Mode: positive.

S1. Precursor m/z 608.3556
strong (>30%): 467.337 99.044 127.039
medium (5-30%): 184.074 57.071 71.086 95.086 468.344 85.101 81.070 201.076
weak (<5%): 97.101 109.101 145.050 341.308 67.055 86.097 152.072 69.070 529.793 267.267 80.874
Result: Ion formula probably C29H55NO10P+. It comes off at 445 s.
Peak assignments: 57.071 = C4H9+ | 71.086 = C5H11+ | 81.070 = C6H9+ | 85.101 = C6H13+ | 95.086 = C7H11+ | 97.101 = C7H13+ | 99.044 = C5H7O2+ | 109.101 = C8H13+ | 127.039 = C6H7O3+ | 145.050 = C6H9O4+ | 184.074 = C5H15NO4P+ | 201.076 = C9H13O5+ | 467.337 = C27H47O6+

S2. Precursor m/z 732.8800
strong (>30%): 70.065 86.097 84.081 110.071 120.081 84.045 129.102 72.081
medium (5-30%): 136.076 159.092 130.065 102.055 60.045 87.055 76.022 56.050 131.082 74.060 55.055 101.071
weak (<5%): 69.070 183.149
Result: Low-mass fragments fit 159.092 C10H11N2+, 136.076 C8H10NO+, 131.082 C5H11N2O2+, 130.065 C9H8N+, 129.102 C6H13N2O+, 120.081 C8H10N+, 110.071 C5H8N3+, 102.055 C4H8NO2+, 101.071 C4H9N2O+, 87.055 C3H7N2O+, 86.097 C5H12N+, 84.081 C5H10N+, 84.045 C4H6NO+, 74.060 C3H8NO+, 72.081 C4H10N+, 70.065 C4H8N+, 60.045 C2H6NO+, 56.050 C3H6N+, 55.055 C4H7+. It comes off at 270 s.

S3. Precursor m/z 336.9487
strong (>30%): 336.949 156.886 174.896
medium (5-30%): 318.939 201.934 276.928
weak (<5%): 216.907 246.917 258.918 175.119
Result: Likely inorganic or metal-containing ion. It comes off at 16 s.

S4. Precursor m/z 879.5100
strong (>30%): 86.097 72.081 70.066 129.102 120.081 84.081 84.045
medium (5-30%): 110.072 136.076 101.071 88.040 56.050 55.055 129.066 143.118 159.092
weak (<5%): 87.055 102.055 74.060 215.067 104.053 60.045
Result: Low-mass fragments fit 159.092 C10H11N2+, 143.118 C7H15N2O+, 136.076 C8H10NO+, 129.102 C6H13N2O+, 129.066 C5H9N2O2+, 120.081 C8H10N+, 110.072 C5H8N3+, 101.071 C4H9N2O+, 88.040 C3H6NO2+, 86.097 C5H12N+, 84.081 C5H10N+, 84.045 C4H6NO+, 72.081 C4H10N+, 70.066 C4H8N+, 56.050 C3H6N+, 55.055 C4H7+. It comes off at 295 s.

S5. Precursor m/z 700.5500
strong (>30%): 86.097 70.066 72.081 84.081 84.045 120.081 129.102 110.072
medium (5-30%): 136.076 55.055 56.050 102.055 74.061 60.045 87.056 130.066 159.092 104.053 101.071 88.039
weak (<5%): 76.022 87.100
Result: Low-mass fragments fit 159.092 C10H11N2+, 136.076 C8H10NO+, 130.066 C9H8N+, 129.102 C6H13N2O+, 120.081 C8H10N+, 110.072 C5H8N3+, 102.055 C4H8NO2+, 101.071 C4H9N2O+, 88.039 C3H6NO2+, 87.056 C3H7N2O+, 86.097 C5H12N+, 84.081 C5H10N+, 84.045 C4H6NO+, 74.061 C3H8NO+, 72.081 C4H10N+, 70.066 C4H8N+, 60.045 C2H6NO+, 56.050 C3H6N+, 55.055 C4H7+. It comes off at 280 s.

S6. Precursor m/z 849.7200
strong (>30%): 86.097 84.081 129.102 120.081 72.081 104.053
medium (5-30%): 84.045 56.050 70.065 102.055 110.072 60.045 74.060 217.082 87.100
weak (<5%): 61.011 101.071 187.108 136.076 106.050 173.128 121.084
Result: Low-mass fragments fit 129.102 C6H13N2O+, 120.081 C8H10N+, 110.072 C5H8N3+, 102.055 C4H8NO2+, 86.097 C5H12N+, 84.081 C5H10N+, 84.045 C4H6NO+, 74.060 C3H8NO+, 72.081 C4H10N+, 70.065 C4H8N+, 60.045 C2H6NO+, 56.050 C3H6N+. It comes off at 263 s.

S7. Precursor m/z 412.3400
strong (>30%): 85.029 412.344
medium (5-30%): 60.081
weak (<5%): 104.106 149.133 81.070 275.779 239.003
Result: Low-mass fragments fit 85.029 C4H5O2+, 60.081 C3H10N+. It comes off at 382 s.

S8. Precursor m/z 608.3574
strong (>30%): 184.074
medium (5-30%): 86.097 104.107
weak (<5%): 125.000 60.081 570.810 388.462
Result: Candidate ion formulas, none certain: C29H55NO10P+ (score 0.41, explains 75%). Low-mass fragments fit 104.107 C5H14NO+, 86.097 C5H12N+. It comes off at 371 s.

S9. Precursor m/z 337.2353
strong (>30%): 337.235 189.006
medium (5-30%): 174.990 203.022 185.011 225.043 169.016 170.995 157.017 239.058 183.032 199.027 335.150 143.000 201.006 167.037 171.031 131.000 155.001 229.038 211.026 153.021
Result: Not annotated. It comes off at 475 s.

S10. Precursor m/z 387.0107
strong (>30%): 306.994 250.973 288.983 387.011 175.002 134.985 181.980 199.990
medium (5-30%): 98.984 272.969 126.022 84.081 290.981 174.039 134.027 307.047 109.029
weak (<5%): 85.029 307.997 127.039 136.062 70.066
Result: Ion formula probably C10H13KN4O8P+. Class: Purine nucleotides. It comes off at 18 s.
Peak assignments: 84.081 = C5H10N+ | 85.029 = C4H5O2+ | 109.029 = C6H5O2+ | 290.981 = C9H7KN3O4P+• | 387.011 = C10H13KN4O8P+ (precursor)

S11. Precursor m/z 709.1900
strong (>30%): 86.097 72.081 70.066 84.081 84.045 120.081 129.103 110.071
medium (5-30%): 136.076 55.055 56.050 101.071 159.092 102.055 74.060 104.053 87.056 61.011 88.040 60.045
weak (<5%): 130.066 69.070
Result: Candidate ion formulas, none certain: C22H37N4O22+ (score 0.78, explains 94%). Top candidate: [M+H]+ of C22H36N4O22. If C22H37N4O22+: peaks explained: 159.092 C10H11N2+, 136.076 C8H10NO+, 130.066 C9H8N+, 129.103 C6H13N2O+, 120.081 C8H10N+, 110.071 C5H8N3+, 102.055 C4H8NO2+, 101.071 C4H9N2O+, 88.040 C3H6NO2+, 87.056 C3H7N2O+, 86.097 C5H12N+, 84.081 C5H10N+, 84.045 C4H6NO+, 74.060 C3H8NO+, 72.081 C4H10N+, 70.066 C4H8N+, 69.070 C5H9+, 60.045 C2H6NO+, 56.050 C3H6N+, 55.055 C4H7+. It comes off at 317 s.

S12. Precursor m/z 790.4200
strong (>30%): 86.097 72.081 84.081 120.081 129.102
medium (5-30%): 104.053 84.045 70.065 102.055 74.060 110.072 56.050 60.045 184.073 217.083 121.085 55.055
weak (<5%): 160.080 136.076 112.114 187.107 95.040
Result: Low-mass fragments fit 129.102 C6H13N2O+, 120.081 C8H10N+, 110.072 C5H8N3+, 102.055 C4H8NO2+, 86.097 C5H12N+, 84.081 C5H10N+, 84.045 C4H6NO+, 74.060 C3H8NO+, 72.081 C4H10N+, 70.065 C4H8N+, 60.045 C2H6NO+, 56.050 C3H6N+, 55.055 C4H7+. It comes off at 368 s.

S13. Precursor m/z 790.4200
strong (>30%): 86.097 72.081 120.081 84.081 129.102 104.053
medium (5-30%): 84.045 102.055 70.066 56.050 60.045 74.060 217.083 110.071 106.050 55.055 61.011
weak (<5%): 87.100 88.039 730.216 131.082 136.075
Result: Low-mass fragments fit 129.102 C6H13N2O+, 120.081 C8H10N+, 110.071 C5H8N3+, 106.050 C3H8NO3+, 102.055 C4H8NO2+, 86.097 C5H12N+, 84.081 C5H10N+, 84.045 C4H6NO+, 74.060 C3H8NO+, 72.081 C4H10N+, 70.066 C4H8N+, 60.045 C2H6NO+, 56.050 C3H6N+, 55.055 C4H7+. It comes off at 721 s.

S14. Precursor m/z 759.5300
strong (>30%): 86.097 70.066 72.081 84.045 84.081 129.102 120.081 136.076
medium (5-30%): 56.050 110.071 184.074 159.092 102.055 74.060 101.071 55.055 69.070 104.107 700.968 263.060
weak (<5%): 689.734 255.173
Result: Low-mass fragments fit 159.092 C10H11N2+, 136.076 C8H10NO+, 129.102 C6H13N2O+, 120.081 C8H10N+, 110.071 C5H8N3+, 104.107 C5H14NO+, 102.055 C4H8NO2+, 101.071 C4H9N2O+, 86.097 C5H12N+, 84.081 C5H10N+, 84.045 C4H6NO+, 74.060 C3H8NO+, 72.081 C4H10N+, 70.066 C4H8N+, 69.070 C5H9+, 56.050 C3H6N+, 55.055 C4H7+. It comes off at 360 s.

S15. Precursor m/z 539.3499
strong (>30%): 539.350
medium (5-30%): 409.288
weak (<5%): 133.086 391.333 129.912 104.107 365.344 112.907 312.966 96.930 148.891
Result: Low-mass fragments fit 133.086 C6H13O3+, 104.107 C5H14NO+. It comes off at 473 s.

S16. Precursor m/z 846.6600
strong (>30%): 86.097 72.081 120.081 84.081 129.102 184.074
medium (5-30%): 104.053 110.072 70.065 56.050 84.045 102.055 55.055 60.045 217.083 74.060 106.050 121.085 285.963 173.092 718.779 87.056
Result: Low-mass fragments fit 173.092 C7H13N2O3+, 129.102 C6H13N2O+, 120.081 C8H10N+, 110.072 C5H8N3+, 106.050 C3H8NO3+, 102.055 C4H8NO2+, 86.097 C5H12N+, 84.081 C5H10N+, 84.045 C4H6NO+, 74.060 C3H8NO+, 72.081 C4H10N+, 70.065 C4H8N+, 60.045 C2H6NO+, 56.050 C3H6N+, 55.055 C4H7+. It comes off at 390 s.

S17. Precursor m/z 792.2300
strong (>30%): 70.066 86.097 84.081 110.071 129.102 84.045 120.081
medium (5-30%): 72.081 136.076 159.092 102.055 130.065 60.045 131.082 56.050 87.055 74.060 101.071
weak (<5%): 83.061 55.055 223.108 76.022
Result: Low-mass fragments fit 159.092 C10H11N2+, 136.076 C8H10NO+, 131.082 C5H11N2O2+, 130.065 C9H8N+, 129.102 C6H13N2O+, 120.081 C8H10N+, 110.071 C5H8N3+, 102.055 C4H8NO2+, 101.071 C4H9N2O+, 87.055 C3H7N2O+, 86.097 C5H12N+, 84.081 C5H10N+, 84.045 C4H6NO+, 74.060 C3H8NO+, 72.081 C4H10N+, 70.066 C4H8N+, 60.045 C2H6NO+, 56.050 C3H6N+. It comes off at 274 s.

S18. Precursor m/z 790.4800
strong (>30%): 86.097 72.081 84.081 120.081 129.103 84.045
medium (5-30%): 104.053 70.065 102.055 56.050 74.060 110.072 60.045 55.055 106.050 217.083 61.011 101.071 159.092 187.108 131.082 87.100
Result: Low-mass fragments fit 159.092 C10H11N2+, 131.082 C5H11N2O2+, 129.103 C6H13N2O+, 120.081 C8H10N+, 110.072 C5H8N3+, 106.050 C3H8NO3+, 102.055 C4H8NO2+, 101.071 C4H9N2O+, 86.097 C5H12N+, 84.081 C5H10N+, 84.045 C4H6NO+, 74.060 C3H8NO+, 72.081 C4H10N+, 70.065 C4H8N+, 60.045 C2H6NO+, 56.050 C3H6N+, 55.055 C4H7+. It comes off at 328 s.

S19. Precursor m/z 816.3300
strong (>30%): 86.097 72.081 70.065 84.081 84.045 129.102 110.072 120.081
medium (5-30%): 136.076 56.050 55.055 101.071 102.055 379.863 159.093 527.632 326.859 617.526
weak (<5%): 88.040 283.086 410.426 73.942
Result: Low-mass fragments fit 136.076 C8H10NO+, 129.102 C6H13N2O+, 120.081 C8H10N+, 110.072 C5H8N3+, 102.055 C4H8NO2+, 101.071 C4H9N2O+, 86.097 C5H12N+, 84.081 C5H10N+, 84.045 C4H6NO+, 72.081 C4H10N+, 70.065 C4H8N+, 56.050 C3H6N+, 55.055 C4H7+. It comes off at 346 s.

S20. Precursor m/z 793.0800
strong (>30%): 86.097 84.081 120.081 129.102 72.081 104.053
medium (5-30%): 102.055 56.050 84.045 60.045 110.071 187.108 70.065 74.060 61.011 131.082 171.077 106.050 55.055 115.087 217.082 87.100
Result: Low-mass fragments fit 171.077 C7H11N2O3+, 131.082 C5H11N2O2+, 129.102 C6H13N2O+, 120.081 C8H10N+, 115.087 C5H11N2O+, 110.071 C5H8N3+, 106.050 C3H8NO3+, 102.055 C4H8NO2+, 86.097 C5H12N+, 84.081 C5H10N+, 84.045 C4H6NO+, 74.060 C3H8NO+, 72.081 C4H10N+, 70.065 C4H8N+, 60.045 C2H6NO+, 56.050 C3H6N+, 55.055 C4H7+. It comes off at 254 s.

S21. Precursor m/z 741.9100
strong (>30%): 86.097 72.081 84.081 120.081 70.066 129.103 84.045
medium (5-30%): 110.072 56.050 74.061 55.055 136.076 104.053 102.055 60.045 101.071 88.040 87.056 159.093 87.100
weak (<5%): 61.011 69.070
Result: Low-mass fragments fit 159.093 C10H11N2+, 136.076 C8H10NO+, 129.103 C6H13N2O+, 120.081 C8H10N+, 110.072 C5H8N3+, 102.055 C4H8NO2+, 101.071 C4H9N2O+, 88.040 C3H6NO2+, 87.056 C3H7N2O+, 86.097 C5H12N+, 84.081 C5H10N+, 84.045 C4H6NO+, 74.061 C3H8NO+, 72.081 C4H10N+, 70.066 C4H8N+, 60.045 C2H6NO+, 56.050 C3H6N+, 55.055 C4H7+. It comes off at 332 s.

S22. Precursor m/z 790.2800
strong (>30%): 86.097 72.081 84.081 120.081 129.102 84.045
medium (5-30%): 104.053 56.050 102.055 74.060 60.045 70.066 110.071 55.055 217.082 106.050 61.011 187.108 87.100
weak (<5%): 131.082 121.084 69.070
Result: Low-mass fragments fit 129.102 C6H13N2O+, 120.081 C8H10N+, 110.071 C5H8N3+, 106.050 C3H8NO3+, 102.055 C4H8NO2+, 86.097 C5H12N+, 84.081 C5H10N+, 84.045 C4H6NO+, 74.060 C3H8NO+, 72.081 C4H10N+, 70.066 C4H8N+, 60.045 C2H6NO+, 56.050 C3H6N+, 55.055 C4H7+. It comes off at 284 s.

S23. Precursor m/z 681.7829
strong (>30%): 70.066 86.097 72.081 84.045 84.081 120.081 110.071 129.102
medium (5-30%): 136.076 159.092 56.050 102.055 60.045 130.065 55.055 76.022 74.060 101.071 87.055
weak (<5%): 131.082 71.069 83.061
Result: Low-mass fragments fit 159.092 C10H11N2+, 136.076 C8H10NO+, 130.065 C9H8N+, 129.102 C6H13N2O+, 120.081 C8H10N+, 110.071 C5H8N3+, 102.055 C4H8NO2+, 101.071 C4H9N2O+, 87.055 C3H7N2O+, 86.097 C5H12N+, 84.081 C5H10N+, 84.045 C4H6NO+, 74.060 C3H8NO+, 72.081 C4H10N+, 70.066 C4H8N+, 60.045 C2H6NO+, 56.050 C3H6N+, 55.055 C4H7+. It comes off at 278 s.

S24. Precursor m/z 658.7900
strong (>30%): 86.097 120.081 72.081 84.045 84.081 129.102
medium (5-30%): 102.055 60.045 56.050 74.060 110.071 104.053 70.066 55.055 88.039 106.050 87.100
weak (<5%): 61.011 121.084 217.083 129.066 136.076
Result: Low-mass fragments fit 129.102 C6H13N2O+, 120.081 C8H10N+, 110.071 C5H8N3+, 106.050 C3H8NO3+, 102.055 C4H8NO2+, 88.039 C3H6NO2+, 86.097 C5H12N+, 84.081 C5H10N+, 84.045 C4H6NO+, 74.060 C3H8NO+, 72.081 C4H10N+, 70.066 C4H8N+, 60.045 C2H6NO+, 56.050 C3H6N+, 55.055 C4H7+. It comes off at 257 s.

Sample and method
Organism or sample type: Mus musculus
MS platform: Q Exactive
Sample: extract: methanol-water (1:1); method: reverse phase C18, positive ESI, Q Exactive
Dataset: ABX 3D Mouse Plates 1-16
Accession: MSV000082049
